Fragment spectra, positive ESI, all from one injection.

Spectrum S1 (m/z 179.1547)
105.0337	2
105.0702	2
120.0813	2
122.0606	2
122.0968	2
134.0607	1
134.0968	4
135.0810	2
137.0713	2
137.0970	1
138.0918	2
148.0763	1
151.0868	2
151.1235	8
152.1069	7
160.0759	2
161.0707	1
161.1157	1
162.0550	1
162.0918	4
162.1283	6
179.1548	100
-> Ion formula C11H19N2+; adduct and structure open. Elutes at 2.3 min.

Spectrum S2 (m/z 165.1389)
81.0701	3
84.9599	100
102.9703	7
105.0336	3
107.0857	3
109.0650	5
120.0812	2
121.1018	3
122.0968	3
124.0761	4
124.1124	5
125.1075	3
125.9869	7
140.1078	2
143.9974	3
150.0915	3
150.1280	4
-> Tentative composition C10H17N2+. A better scan would help confirm this. Much of the strong signal is not assigned to this ion. Elutes at 2.4 min.

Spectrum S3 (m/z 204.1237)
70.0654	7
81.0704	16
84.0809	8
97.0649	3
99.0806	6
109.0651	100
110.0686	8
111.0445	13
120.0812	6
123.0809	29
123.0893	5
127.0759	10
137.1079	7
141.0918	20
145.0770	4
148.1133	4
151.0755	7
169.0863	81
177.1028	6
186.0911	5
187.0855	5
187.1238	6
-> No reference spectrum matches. Tentative formulas, best first: C9H18NO4+ 0.28. Neutral losses: H2O + NH3 to 169.0863. Fragments with one fitting formula: 137.1079 C8H13N2+, 127.0759 C7H11O2+, 99.0806 C6H11O+, 84.0809 C5H10N+, 81.0704 C6H9+, 70.0654 C4H8N+. Elutes at 2.5 min.

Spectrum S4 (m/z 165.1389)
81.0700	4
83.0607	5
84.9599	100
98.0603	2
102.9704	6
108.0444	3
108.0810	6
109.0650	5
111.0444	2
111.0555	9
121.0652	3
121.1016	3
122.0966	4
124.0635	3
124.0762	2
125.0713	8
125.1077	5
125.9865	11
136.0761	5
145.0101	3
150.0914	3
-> Ion formula C10H17N2+; adduct and structure open. A better scan would help confirm this. Much of the strong signal is not assigned to this ion. Elutes at 2.4 min.

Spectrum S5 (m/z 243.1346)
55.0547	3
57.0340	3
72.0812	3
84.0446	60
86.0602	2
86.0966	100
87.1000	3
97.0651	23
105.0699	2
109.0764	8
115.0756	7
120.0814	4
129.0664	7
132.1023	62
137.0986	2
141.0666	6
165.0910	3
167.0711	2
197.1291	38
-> Likely formula C11H18N2O4 ([M+H]+, ion C11H19N2O4+). Class: Carboxylic acids and derivatives. Confidence 0.88. Elutes at 2.4 min.
Assigned peaks: 84.0446 C4H6NO+; 86.0966 C5H12N+; 97.0651 C6H9O+; 109.0764 C6H9N2+; 115.0756 C6H11O2+; 129.0664 C5H9N2O2+; 132.1023 C6H14NO2+; 141.0666 C6H9N2O2+; 197.1291 C10H17N2O2+
Candidates for C11H18N2O4 [M+H]+, with the chance of each: 0.13 Pyroglutamylleucine, CC(C)CC(NC(=O)C1CCC(=O)N1)C(=O)O; 0.03 CC(C)CC1NC(=O)C(CCC(=O)O)NC1=O; 0.84 something else

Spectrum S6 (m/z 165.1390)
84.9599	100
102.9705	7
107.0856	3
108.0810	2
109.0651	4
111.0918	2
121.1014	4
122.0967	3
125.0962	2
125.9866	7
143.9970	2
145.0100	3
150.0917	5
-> Tentative composition C10H17N2+. A better scan would help confirm this. Much of the strong signal is not assigned to this ion. Elutes at 2.5 min.

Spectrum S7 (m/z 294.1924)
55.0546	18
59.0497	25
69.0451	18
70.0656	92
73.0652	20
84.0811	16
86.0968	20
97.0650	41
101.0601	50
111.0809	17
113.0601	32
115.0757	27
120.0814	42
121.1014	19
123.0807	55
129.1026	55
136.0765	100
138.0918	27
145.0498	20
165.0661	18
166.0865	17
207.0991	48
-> Tentative composition C13H28NO6+. Another ion of the same compound would help confirm this. Confidence 0.58. Elutes at 2.4 min.
Assigned peaks: 55.0546 C4H7+; 59.0497 C3H7O+; 70.0656 C4H8N+; 73.0652 C4H9O+; 84.0811 C5H10N+; 86.0968 C5H12N+; 97.0650 C6H9O+; 101.0601 C5H9O2+; 111.0809 C7H11O+; 113.0601 C6H9O2+; 115.0757 C6H11O2+; 120.0814 C8H10N+; 121.1014 C9H13+; 123.0807 C8H11O+; 136.0765 C8H10NO+; 138.0918 C8H12NO+; 145.0498 C6H9O4+

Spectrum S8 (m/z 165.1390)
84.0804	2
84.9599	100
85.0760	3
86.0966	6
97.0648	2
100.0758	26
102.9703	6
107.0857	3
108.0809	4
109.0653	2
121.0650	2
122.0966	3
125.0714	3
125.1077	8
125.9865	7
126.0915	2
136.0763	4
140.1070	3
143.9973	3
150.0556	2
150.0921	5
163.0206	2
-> Tentative composition C10H17N2+. A better scan would help confirm this. Much of the strong signal is not assigned to this ion. Elutes at 2.3 min.

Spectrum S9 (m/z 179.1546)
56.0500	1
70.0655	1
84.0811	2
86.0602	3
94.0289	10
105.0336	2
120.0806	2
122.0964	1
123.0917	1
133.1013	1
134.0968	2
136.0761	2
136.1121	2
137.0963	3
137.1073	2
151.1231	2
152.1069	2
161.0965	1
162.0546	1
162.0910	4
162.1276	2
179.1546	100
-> Tentative composition C11H19N2+. Elutes at 2.4 min.

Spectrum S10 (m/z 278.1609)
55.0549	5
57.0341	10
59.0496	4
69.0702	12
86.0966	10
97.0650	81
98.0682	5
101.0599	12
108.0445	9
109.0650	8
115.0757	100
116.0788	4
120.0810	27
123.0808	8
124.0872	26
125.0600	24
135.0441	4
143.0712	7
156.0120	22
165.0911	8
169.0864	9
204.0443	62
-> Tentative composition C12H24NO6+. Confidence 0.76. Elutes at 2.4 min.
Assigned peaks: 55.0549 C4H7+; 57.0341 C3H5O+; 69.0702 C5H9+; 97.0650 C6H9O+; 101.0599 C5H9O2+; 109.0650 C7H9O+; 115.0757 C6H11O2+; 123.0808 C8H11O+; 125.0600 C7H9O2+; 135.0441 C8H7O2+; 143.0712 C7H11O3+; 165.0911 C10H13O2+; 169.0864 C9H13O3+

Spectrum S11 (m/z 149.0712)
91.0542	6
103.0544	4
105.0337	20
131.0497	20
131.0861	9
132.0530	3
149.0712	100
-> Likely formula C8H8N2O ([M+H]+, ion C8H9N2O+). Elutes at 2.4 min.

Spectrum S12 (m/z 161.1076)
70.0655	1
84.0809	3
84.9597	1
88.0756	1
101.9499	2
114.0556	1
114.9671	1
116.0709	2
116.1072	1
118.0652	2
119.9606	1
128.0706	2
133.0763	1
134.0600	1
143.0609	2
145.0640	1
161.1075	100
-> Likely formula C10H12N2 ([M+H]+, ion C10H13N2+). Elutes at 2.3 min.

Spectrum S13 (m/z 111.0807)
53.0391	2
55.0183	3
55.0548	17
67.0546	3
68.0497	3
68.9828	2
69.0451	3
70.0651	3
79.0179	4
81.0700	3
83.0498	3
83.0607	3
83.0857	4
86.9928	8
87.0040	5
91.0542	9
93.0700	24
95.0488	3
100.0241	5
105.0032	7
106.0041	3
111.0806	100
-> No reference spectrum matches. No confident formula. Neutral losses: H2O to 93.0700, CO to 83.0857, C2H4 to 83.0498, CH2O to 81.0700. Fragments with one fitting formula: 93.0700 C7H9+, 83.0857 C6H11+, 83.0607 C4H7N2+, 83.0498 C5H7O+, 81.0700 C6H9+, 70.0651 C4H8N+, 69.0451 C3H5N2+, 68.0497 C4H6N+, 67.0546 C5H7+, 55.0548 C4H7+, 55.0183 C3H3O+, 53.0391 C4H5+. Elutes at 2.4 min.

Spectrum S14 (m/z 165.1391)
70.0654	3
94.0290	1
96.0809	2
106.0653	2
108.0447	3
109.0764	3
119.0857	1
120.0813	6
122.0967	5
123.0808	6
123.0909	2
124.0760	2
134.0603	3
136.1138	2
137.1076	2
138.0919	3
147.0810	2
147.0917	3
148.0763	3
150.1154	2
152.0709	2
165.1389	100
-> Tentative composition C10H17N2+. Elutes at 2.4 min.

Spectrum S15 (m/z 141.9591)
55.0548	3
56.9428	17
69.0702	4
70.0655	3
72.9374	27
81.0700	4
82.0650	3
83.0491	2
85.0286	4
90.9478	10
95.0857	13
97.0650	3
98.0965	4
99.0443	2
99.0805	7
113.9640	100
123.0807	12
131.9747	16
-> Likely iron adduct ion: FeC3H4NO2+. Confidence 0.97. Elutes at 2.3 min.

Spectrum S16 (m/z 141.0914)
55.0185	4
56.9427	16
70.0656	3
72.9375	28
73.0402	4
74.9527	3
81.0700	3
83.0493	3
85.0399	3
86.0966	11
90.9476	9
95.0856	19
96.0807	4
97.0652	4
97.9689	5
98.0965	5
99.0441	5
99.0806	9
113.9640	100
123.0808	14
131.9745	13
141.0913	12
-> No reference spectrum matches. No confident formula. Neutral losses: H2O to 123.0808, CH2O2 to 95.0856. Fragments with one fitting formula: 123.0808 C8H11O+, 99.0806 C6H11O+, 99.0441 C5H7O2+, 95.0856 C7H11+. Elutes at 2.3 min.

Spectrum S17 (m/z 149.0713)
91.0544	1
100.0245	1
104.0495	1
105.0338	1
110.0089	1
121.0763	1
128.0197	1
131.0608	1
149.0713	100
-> Likely formula C8H8N2O ([M+H]+, ion C8H9N2O+). Confidence 0.89. Elutes at 2.3 min.
Assigned peaks: 91.0544 C7H7+; 104.0495 C7H6N+; 105.0338 C7H5O+; 121.0763 C7H9N2+; 131.0608 C8H7N2+; 149.0713 precursor

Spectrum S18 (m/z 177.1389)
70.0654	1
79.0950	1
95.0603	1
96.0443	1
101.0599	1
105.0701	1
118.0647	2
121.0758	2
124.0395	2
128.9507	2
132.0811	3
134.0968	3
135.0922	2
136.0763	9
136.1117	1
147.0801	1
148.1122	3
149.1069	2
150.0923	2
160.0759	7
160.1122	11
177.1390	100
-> Likely formula C11H16N2 ([M+H]+, ion C11H17N2+). Confidence 0.85. Elutes at 2.3 min.
Assigned peaks: 70.0654 C4H8N+; 95.0603 C5H7N2+; 105.0701 C8H9+; 118.0647 C8H8N+; 121.0758 C7H9N2+; 132.0811 C9H10N+; 134.0968 C9H12N+; 135.0922 C8H11N2+; 136.1117 C9H14N+; 148.1122 C10H14N+; 149.1069 C9H13N2+; 160.1122 C11H14N+; 177.1390 precursor

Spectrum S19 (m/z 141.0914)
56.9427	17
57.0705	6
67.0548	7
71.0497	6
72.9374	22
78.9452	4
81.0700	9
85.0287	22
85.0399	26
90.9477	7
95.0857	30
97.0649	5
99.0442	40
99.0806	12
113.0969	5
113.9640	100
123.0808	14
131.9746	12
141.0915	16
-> Likely formula C8H12O2 ([M+H]+, ion C8H13O2+). Elutes at 2.4 min.

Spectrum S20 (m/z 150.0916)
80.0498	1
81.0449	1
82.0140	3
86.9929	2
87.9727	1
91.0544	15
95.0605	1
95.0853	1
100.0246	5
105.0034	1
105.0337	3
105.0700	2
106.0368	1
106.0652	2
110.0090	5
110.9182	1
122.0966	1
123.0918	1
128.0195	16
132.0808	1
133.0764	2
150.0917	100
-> Likely formula C9H11NO ([M+H]+, ion C9H12NO+). Elutes at 2.4 min.

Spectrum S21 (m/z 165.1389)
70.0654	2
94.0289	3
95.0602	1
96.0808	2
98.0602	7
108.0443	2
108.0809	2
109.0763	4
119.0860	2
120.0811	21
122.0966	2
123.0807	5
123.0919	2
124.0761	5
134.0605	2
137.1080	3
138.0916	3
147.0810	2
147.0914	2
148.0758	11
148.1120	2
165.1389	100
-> Tentative composition C10H17N2+. Elutes at 2.4 min.

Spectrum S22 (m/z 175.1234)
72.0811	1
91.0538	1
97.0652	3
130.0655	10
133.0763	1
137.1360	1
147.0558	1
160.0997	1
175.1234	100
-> Likely formula C11H14N2 ([M+H]+, ion C11H15N2+). Confidence 0.78. Elutes at 2.3 min.
Assigned peaks: 72.0811 C4H10N+; 91.0538 C7H7+; 130.0655 C9H8N+; 133.0763 C8H9N2+; 175.1234 precursor
Candidates for C11H14N2 [M+H]+, with the chance of each: 0.14 Gramine, CN(C)Cc1c[nH]c2ccccc12; 0.86 something else

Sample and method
Organism or sample type: Homo sapiens
Instrument: Q Exactive
Study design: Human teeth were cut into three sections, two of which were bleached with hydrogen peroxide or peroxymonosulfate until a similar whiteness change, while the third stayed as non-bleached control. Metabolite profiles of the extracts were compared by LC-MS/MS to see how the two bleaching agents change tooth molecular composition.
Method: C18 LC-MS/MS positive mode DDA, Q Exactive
Treatment: peroxymonosulfate bleaching
Material: tooth crown (enamel and dentin)
Study: phase 3 300 human teeth samples
